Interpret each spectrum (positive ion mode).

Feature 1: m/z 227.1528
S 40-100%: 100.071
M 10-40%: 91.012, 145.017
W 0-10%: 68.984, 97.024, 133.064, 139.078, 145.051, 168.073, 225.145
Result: No confident match or formula. RT 86 s.

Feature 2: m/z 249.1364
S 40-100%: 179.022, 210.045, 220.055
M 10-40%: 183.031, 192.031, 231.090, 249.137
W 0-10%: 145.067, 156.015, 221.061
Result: Unassigned. RT 103 s.

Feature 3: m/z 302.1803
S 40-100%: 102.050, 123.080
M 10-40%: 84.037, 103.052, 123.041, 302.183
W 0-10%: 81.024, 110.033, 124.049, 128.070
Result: Low-mass fragments fit 128.070 C6H10NO2+, 123.080 C8H11O+. RT 57 s.

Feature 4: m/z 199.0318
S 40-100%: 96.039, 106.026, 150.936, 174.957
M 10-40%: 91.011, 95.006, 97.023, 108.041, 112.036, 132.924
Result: Unknown. RT 57 s.

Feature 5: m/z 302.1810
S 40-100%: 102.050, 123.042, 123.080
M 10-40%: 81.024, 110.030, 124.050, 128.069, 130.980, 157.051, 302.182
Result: Low-mass fragments fit 124.050 C5H6N3O+. RT 53 s.

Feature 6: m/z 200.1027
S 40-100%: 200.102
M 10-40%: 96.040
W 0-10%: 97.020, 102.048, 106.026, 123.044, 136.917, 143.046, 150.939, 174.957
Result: Low-mass fragments fit 123.044 C7H7O2+. RT 47 s.

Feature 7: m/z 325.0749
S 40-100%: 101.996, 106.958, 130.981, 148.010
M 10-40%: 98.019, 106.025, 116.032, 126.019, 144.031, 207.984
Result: No annotation. RT 51 s.

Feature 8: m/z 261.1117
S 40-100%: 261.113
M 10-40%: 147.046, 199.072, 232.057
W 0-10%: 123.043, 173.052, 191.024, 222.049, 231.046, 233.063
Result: No confident match or formula. RT 39 s.

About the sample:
Species: Pseudo-nitzschia multistriata
Acquired on: impact HD
Preparation in this study: Cells dried and extracted with methanol; supernatants extracted by C18 solid phase extraction and eluted with methanol. UPLC Kinetex C18 column, Bruker Maxis Impact Q-TOF, ESI positive mode.
Sample metadata: material: culture supernatant (exometabolome); extract: methanol; C18 solid phase extraction
Title: Pseudo-nitzschia multistriata
Tags: Pseudo-nitzschia, Natural Products, Endometabolome, Exometabolome
